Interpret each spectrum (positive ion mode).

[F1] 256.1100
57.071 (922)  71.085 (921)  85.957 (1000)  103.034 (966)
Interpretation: Best ion formula, uncertain: C13H19ClNO2+. A better scan would help confirm this. Eluted at 8.9 min.

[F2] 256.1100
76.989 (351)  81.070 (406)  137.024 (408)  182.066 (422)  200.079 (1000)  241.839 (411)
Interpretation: Best ion formula, uncertain: C13H19ClNO2+. A better scan would help confirm this. Eluted at 8.9 min.

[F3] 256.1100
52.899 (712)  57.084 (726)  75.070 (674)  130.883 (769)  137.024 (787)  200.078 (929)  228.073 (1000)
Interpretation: Best ion formula, uncertain: C13H19ClNO2+. A better scan would help confirm this. Eluted at 8.9 min.

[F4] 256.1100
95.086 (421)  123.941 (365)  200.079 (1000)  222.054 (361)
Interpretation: Best ion formula, uncertain: C13H19ClNO2+. A better scan would help confirm this. Eluted at 8.9 min.

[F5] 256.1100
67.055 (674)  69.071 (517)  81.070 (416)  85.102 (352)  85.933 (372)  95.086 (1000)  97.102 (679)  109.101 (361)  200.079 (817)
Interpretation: Best ion formula, uncertain: C13H19ClNO2+. A better scan would help confirm this. (p = 0.65). Eluted at 8.9 min.
Fragment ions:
  109.101 C8H13+
  97.102 C7H13+
  95.086 C7H11+
  85.102 C6H13+
  81.070 C6H9+
  69.071 C5H9+
  67.055 C5H7+

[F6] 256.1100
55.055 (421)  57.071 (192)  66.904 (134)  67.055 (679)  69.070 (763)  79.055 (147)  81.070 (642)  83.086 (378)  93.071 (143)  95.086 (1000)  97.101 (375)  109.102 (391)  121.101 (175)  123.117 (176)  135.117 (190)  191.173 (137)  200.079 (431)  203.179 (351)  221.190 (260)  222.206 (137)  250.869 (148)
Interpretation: Best ion formula, uncertain: C13H19ClNO2+. A better scan would help confirm this. (p = 0.65). Eluted at 8.9 min.
Fragment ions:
  135.117 C10H15+
  123.117 C9H15+
  121.101 C9H13+
  109.102 C8H13+
  97.101 C7H13+
  95.086 C7H11+
  93.071 C7H9+
  83.086 C6H11+
  81.070 C6H9+
  79.055 C6H7+
  69.070 C5H9+
  67.055 C5H7+
  57.071 C4H9+
  55.055 C4H7+

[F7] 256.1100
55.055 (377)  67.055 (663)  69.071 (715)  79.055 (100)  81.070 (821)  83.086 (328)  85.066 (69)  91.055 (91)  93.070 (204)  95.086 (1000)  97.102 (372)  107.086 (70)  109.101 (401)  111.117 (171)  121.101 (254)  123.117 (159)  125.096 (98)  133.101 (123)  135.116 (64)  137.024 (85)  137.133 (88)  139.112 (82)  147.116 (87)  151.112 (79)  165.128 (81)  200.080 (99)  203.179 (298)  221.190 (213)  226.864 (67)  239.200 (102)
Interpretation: Best ion formula, uncertain: C13H19ClNO2+. A better scan would help confirm this. (p = 0.65). Eluted at 8.9 min.
Fragment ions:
  165.128 C11H17O+ (C2H2ClNO lost)
  151.112 C10H15O+
  147.116 C11H15+
  139.112 C9H15O+
  137.133 C10H17+
  135.116 C10H15+
  133.101 C10H13+
  125.096 C8H13O+
  123.117 C9H15+
  121.101 C9H13+
  111.117 C8H15+
  109.101 C8H13+
  107.086 C8H11+
  97.102 C7H13+
  95.086 C7H11+
  93.070 C7H9+
  91.055 C7H7+
  85.066 C5H9O+
  83.086 C6H11+
  81.070 C6H9+
  79.055 C6H7+
  69.071 C5H9+
  67.055 C5H7+
  55.055 C4H7+

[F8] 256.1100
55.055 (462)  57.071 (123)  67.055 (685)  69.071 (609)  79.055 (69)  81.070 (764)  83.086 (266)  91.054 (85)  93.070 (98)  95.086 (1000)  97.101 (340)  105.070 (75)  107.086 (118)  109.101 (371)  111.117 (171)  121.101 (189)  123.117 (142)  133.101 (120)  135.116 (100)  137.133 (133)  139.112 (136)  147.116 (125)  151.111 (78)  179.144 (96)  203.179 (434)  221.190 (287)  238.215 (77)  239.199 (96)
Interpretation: Best ion formula, uncertain: C13H19ClNO2+. A better scan would help confirm this. (p = 0.67). Eluted at 9.0 min.
Fragment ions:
  179.144 C12H19O+ (CClNO lost)
  151.111 C10H15O+
  147.116 C11H15+
  139.112 C9H15O+
  137.133 C10H17+
  135.116 C10H15+
  133.101 C10H13+
  123.117 C9H15+
  121.101 C9H13+
  111.117 C8H15+
  109.101 C8H13+
  107.086 C8H11+
  105.070 C8H9+
  97.101 C7H13+
  95.086 C7H11+
  93.070 C7H9+
  91.054 C7H7+
  83.086 C6H11+
  81.070 C6H9+
  79.055 C6H7+
  69.071 C5H9+
  67.055 C5H7+
  57.071 C4H9+
  55.055 C4H7+

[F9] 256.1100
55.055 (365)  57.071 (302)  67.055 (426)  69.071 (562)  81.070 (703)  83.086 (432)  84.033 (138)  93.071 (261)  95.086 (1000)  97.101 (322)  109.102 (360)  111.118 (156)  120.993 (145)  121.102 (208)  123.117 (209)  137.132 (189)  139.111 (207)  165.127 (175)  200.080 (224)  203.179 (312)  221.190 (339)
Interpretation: Best ion formula, uncertain: C13H19ClNO2+. A better scan would help confirm this. (p = 0.66). Eluted at 9.0 min.
Fragment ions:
  165.127 C11H17O+ (C2H2ClNO lost)
  139.111 C9H15O+
  137.132 C10H17+
  123.117 C9H15+
  121.102 C9H13+
  111.118 C8H15+
  109.102 C8H13+
  97.101 C7H13+
  95.086 C7H11+
  93.071 C7H9+
  83.086 C6H11+
  81.070 C6H9+
  69.071 C5H9+
  67.055 C5H7+
  57.071 C4H9+
  55.055 C4H7+

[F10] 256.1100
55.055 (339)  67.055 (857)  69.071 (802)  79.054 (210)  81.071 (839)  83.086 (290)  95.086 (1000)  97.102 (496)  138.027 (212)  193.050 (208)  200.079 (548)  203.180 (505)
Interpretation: Best ion formula, uncertain: C13H19ClNO2+. A better scan would help confirm this. (p = 0.69). Eluted at 9.0 min.
Fragment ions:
  97.102 C7H13+
  95.086 C7H11+
  83.086 C6H11+
  81.071 C6H9+
  79.054 C6H7+
  69.071 C5H9+
  67.055 C5H7+
  55.055 C4H7+

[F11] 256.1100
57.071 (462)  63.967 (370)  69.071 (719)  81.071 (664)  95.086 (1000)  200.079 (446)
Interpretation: Best ion formula, uncertain: C13H19ClNO2+. A better scan would help confirm this. (p = 0.69). Eluted at 9.0 min.
Fragment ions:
  95.086 C7H11+
  81.071 C6H9+
  69.071 C5H9+
  57.071 C4H9+

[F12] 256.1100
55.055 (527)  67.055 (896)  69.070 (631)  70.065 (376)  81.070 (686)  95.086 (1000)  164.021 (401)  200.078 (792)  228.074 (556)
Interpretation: Best ion formula, uncertain: C13H19ClNO2+. A better scan would help confirm this. (p = 0.69). Eluted at 9.0 min.
Fragment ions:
  95.086 C7H11+
  81.070 C6H9+
  70.065 C4H8N+
  69.070 C5H9+
  67.055 C5H7+
  55.055 C4H7+

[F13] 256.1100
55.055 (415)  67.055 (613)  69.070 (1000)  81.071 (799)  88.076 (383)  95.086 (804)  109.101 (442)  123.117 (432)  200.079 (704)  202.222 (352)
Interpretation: Best ion formula, uncertain: C13H19ClNO2+. A better scan would help confirm this. (p = 0.69). Eluted at 9.0 min.
Fragment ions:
  123.117 C9H15+
  109.101 C8H13+
  95.086 C7H11+
  88.076 C4H10NO+
  81.071 C6H9+
  69.070 C5H9+
  67.055 C5H7+
  55.055 C4H7+

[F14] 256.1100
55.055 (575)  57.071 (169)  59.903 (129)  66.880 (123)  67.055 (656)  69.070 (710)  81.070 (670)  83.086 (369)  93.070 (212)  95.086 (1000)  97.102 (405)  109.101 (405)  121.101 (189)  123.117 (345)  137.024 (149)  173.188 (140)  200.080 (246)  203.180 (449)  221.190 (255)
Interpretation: Best ion formula, uncertain: C13H19ClNO2+. A better scan would help confirm this. (p = 0.69). Eluted at 9.0 min.
Fragment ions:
  123.117 C9H15+
  121.101 C9H13+
  109.101 C8H13+
  97.102 C7H13+
  95.086 C7H11+
  93.070 C7H9+
  83.086 C6H11+
  81.070 C6H9+
  69.070 C5H9+
  67.055 C5H7+
  57.071 C4H9+
  55.055 C4H7+

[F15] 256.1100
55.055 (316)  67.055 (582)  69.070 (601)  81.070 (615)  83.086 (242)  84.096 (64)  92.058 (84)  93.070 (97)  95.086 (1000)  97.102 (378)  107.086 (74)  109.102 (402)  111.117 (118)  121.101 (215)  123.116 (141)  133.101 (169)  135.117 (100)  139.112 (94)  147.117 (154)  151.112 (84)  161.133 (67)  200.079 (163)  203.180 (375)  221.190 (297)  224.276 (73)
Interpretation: Best ion formula, uncertain: C13H19ClNO2+. A better scan would help confirm this. (p = 0.69). Eluted at 9.0 min.
Fragment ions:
  161.133 C12H17+ (CH2ClNO2 lost)
  151.112 C10H15O+
  147.117 C11H15+
  139.112 C9H15O+
  135.117 C10H15+
  133.101 C10H13+
  123.116 C9H15+
  121.101 C9H13+
  111.117 C8H15+
  109.102 C8H13+
  107.086 C8H11+
  97.102 C7H13+
  95.086 C7H11+
  93.070 C7H9+
  83.086 C6H11+
  81.070 C6H9+
  69.070 C5H9+
  67.055 C5H7+
  55.055 C4H7+

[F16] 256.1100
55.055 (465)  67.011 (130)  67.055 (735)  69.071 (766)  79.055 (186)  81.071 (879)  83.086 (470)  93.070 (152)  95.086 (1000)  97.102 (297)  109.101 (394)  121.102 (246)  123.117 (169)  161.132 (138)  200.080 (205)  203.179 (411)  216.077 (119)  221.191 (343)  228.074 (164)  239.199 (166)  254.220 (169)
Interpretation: Best ion formula, uncertain: C13H19ClNO2+. A better scan would help confirm this. (p = 0.67). Eluted at 9.1 min.
Fragment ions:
  161.132 C12H17+ (CH2ClNO2 lost)
  123.117 C9H15+
  121.102 C9H13+
  109.101 C8H13+
  97.102 C7H13+
  95.086 C7H11+
  93.070 C7H9+
  83.086 C6H11+
  81.071 C6H9+
  79.055 C6H7+
  69.071 C5H9+
  67.055 C5H7+
  55.055 C4H7+

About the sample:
Source given for the study: chemicals
Mass spectrometer: Q Exactive Plus
Setting: no rinse
Extract: 50% ethanol
Method: positive mode, Q Exactive Plus
Material: skin swab extract
Treatment: carnitine spot, 10 uM
Dataset: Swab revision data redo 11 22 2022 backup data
